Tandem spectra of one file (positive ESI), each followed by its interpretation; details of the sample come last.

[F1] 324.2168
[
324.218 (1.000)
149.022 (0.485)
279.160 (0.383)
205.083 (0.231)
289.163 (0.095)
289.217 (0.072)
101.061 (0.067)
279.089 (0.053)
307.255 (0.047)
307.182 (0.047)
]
Precursor loses C2H7N to 279.160. Ion formula probably C18H30NO4+. A better scan would help confirm this. Retention time: 0.1 min.

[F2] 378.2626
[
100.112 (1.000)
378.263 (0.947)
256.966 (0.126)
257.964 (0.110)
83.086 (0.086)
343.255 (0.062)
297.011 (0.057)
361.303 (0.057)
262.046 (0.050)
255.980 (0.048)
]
Ion formula probably C22H36NO4+. A better scan would help confirm this. Retention time: 0.2 min.

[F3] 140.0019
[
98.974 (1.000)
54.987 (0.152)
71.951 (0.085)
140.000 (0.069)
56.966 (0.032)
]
Likely inorganic or metal-containing ion. Retention time: 0.2 min.

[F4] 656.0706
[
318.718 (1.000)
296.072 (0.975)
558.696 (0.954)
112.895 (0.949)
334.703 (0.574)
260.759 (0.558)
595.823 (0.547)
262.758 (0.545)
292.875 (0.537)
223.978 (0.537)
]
Likely inorganic or metal-containing ion. Retention time: 0.4 min.

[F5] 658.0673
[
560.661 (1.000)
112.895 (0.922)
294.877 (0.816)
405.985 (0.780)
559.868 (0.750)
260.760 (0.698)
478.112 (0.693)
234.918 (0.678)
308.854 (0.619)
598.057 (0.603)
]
Likely inorganic or metal-containing ion. Retention time: 0.4 min.

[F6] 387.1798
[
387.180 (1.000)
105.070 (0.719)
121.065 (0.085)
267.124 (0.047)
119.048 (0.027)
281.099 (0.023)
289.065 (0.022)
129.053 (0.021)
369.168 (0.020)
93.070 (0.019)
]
Likely formula C22H26O6 ([M+H]+, ion C22H27O6+). Retention time: 0.5 min.
Possible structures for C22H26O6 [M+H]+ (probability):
Cc1ccc(C2OC3COC(c4ccc(C)cc4)OC3C(C(O)CO)O2)cc1, p=51%
Cc1ccc(C2OCC(C3OC(c4ccc(C)cc4)OC3C(O)CO)O2)cc1, p=5%
Cc1ccc(C2OCC(C(O)C(O)C3COC(c4ccc(C)cc4)O3)O2)cc1, p=4%
other, p=40%

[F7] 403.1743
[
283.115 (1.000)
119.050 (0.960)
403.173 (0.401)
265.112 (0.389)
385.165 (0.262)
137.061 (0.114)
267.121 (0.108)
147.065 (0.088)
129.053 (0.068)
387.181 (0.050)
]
Precursor loses H2O to 385.165. Fragments with one fitting formula: 137.061 C8H9O2+. No confident formula. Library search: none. Retention time: 0.6 min.

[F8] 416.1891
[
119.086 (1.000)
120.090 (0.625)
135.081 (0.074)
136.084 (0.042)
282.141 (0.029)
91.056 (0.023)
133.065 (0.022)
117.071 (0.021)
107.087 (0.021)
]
Fragments with one fitting formula: 135.081 C9H11O+, 119.086 C9H11+. No confident formula. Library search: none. Retention time: 0.6 min.

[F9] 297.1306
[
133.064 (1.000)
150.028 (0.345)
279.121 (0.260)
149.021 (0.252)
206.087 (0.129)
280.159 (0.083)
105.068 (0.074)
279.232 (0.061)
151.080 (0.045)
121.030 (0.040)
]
Precursor loses H2O to 279.121. No confident formula. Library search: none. Retention time: 0.6 min.

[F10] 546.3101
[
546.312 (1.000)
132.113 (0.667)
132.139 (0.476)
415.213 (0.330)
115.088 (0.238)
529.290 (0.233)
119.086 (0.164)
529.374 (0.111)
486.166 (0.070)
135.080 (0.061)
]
Fragments with one fitting formula: 132.139 C7H18NO+, 132.113 C5H14N3O+, 119.086 C9H11+. No confident formula. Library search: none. Retention time: 0.7 min.

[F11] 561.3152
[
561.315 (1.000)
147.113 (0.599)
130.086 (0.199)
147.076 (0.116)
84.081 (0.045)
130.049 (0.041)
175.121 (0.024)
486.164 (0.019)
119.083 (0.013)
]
Fragments with one fitting formula: 147.113 C6H15N2O2+, 147.076 C5H11N2O3+, 84.081 C5H10N+. Formula candidates: C28H46N2NaO8+, score 0.08. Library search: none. Retention time: 0.7 min.

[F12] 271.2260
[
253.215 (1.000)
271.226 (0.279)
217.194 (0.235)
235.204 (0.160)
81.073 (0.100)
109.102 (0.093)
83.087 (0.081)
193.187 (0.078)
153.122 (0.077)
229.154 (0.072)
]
Precursor loses H2O to 253.215, 3 H2O to 217.194. Fragments with one fitting formula: 109.102 C8H13+. Formula candidates: C16H31O3+, score 0.91. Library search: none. Retention time: 0.7 min.

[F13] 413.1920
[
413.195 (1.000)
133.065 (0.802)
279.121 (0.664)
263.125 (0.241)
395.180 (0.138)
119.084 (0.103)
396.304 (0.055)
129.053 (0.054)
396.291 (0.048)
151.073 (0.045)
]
Precursor loses H2O to 395.180. No confident formula. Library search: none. Retention time: 0.8 min.

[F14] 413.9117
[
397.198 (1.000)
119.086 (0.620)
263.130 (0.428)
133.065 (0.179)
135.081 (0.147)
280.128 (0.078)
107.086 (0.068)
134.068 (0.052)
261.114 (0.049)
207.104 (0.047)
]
Fragments with one fitting formula: 119.086 C9H11+, 107.086 C8H11+. No confident formula. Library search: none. Retention time: 0.8 min.

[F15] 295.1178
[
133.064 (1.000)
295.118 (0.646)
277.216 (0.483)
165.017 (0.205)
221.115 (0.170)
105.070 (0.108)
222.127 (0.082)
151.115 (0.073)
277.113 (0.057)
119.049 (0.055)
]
Precursor loses C6H10O5 to 133.064. Ion formula probably C15H19O6+. This spectrum alone may not be enough to confirm it. Retention time: 0.8 min.
Possible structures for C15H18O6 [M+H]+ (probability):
COc1cc(O)c2c(c1)C1CC(O)C(O)CC1(C)OC2=O, p=16%
other, p=84%

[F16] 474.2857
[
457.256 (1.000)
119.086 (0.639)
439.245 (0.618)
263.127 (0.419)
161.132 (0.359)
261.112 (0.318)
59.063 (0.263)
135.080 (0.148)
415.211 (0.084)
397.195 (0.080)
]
Ion formula probably C27H40NO6+. Retention time: 1.0 min.

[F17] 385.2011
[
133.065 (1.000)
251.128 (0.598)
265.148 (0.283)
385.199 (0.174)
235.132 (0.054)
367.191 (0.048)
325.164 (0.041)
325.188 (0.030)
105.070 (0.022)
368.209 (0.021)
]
Likely formula C23H28O5 ([M+H]+, ion C23H29O5+). Retention time: 1.0 min.

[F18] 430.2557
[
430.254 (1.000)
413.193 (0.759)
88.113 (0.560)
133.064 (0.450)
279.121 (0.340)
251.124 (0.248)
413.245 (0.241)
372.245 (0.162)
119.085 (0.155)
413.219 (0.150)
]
Fragments with one fitting formula: 119.085 C9H11+. No confident formula. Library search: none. Retention time: 1.0 min.

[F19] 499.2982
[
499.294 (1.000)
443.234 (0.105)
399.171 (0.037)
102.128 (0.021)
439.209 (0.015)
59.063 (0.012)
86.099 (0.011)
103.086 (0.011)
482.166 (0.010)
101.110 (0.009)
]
Precursor loses C4H8 to 443.234. Fragments with one fitting formula: 103.086 C4H11N2O+, 102.128 C6H16N+. No confident formula. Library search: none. Retention time: 1.0 min.

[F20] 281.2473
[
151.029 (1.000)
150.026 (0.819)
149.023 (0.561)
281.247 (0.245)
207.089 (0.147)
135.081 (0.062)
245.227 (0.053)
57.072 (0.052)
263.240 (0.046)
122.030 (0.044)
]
Ion formula probably C18H33O2+. This ion alone may not settle the call. Much of the strong signal is not assigned to this ion. Retention time: 1.1 min.

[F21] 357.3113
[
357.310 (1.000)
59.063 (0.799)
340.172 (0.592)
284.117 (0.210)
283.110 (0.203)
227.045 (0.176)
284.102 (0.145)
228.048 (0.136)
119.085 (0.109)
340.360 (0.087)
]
Ion formula probably C20H41N2O3+. This ion alone may not settle the call. Retention time: 1.1 min.

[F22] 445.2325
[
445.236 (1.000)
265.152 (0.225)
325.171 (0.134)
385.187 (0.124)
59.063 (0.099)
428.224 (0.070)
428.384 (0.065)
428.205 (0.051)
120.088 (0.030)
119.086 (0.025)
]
Precursor loses NH3 to 428.205. Fragments with one fitting formula: 119.086 C9H11+. Formula candidates: C24H33N2O6+, score 0.62. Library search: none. Retention time: 1.1 min.

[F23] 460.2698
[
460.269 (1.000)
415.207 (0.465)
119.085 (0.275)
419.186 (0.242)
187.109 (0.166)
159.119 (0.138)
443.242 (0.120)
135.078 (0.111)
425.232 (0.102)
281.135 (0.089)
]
Precursor loses NH3 to 443.242, H2O + NH3 to 425.232. Ion formula C26H38NO6+; adduct and structure open. A better scan would help confirm this. Retention time: 1.1 min.

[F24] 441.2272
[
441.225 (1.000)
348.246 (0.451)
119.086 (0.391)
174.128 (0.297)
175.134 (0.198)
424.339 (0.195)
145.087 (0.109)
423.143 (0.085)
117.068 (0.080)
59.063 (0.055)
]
Fragments with one fitting formula: 174.128 C12H16N+, 119.086 C9H11+. No confident formula. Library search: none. Retention time: 1.1 min.

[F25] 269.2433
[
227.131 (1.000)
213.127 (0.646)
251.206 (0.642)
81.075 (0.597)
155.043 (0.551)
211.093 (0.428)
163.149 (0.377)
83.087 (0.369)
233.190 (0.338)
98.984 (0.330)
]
No confident formula. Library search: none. Retention time: 1.2 min.

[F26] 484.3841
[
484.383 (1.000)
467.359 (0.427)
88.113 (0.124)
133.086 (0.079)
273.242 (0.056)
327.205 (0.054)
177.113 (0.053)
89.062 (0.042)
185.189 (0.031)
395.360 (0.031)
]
Precursor loses NH3 to 467.359. Ion formula probably C24H54NO8+. This spectrum alone may not be enough to confirm it. Retention time: 1.2 min.

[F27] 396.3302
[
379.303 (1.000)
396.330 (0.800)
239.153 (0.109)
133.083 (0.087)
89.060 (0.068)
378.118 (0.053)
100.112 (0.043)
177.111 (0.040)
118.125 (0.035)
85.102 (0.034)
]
Precursor loses NH3 to 379.303. Fragments with one fitting formula: 89.060 C4H9O2+. No confident formula. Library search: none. Retention time: 1.3 min.

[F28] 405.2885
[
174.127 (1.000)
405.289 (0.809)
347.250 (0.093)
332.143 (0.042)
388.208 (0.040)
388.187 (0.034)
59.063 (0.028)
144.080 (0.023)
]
Fragments with one fitting formula: 174.127 C12H16N+. Formula candidates: C27H37N2O+, score 0.24. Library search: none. Retention time: 1.3 min.

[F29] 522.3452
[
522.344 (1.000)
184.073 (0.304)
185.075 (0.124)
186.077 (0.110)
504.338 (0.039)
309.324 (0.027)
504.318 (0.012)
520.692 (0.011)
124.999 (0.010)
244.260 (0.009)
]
Tentatively the lipid LPC 18:2 (C26H50NO7P, [M+H]+). What was isolated is the M+2 isotope of that ion. Retention time: 1.3 min.

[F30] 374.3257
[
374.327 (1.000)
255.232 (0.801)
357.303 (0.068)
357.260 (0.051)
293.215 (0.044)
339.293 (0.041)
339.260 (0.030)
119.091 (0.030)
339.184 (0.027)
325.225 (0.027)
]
Ion formula probably C21H44NO4+. Retention time: 1.3 min.
Possible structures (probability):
bis(2-hydroxyethyl)-methyl-(2-tetradecanoyloxyethyl)azanium, CCCCCCCCCCCCCC(=O)OCC[N+](C)(CCO)CCO as [M]+, p=5%
FAHFA 18:0/3:0, CCCCCCCCCCCCCCCCCC(=O)OC(C)C(=O)O as [M+NH4]+, p=3%
2-(3-methylbutanoyloxy)ethyl tetradecanoate, CCCCCCCCCCCCCC(=O)OCCOC(=O)CC(C)C as [M+NH4]+, p=3%
other, p=89%

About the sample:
Study design: Aedes albopictus were reared under short-day (diapause-inducing) or long-day (diapause-averting) photoperiod. Eggs were snap-frozen 11 days after oviposition. The study compares metabolomic and lipidomic profiles of diapausing and non-diapausing eggs.
Run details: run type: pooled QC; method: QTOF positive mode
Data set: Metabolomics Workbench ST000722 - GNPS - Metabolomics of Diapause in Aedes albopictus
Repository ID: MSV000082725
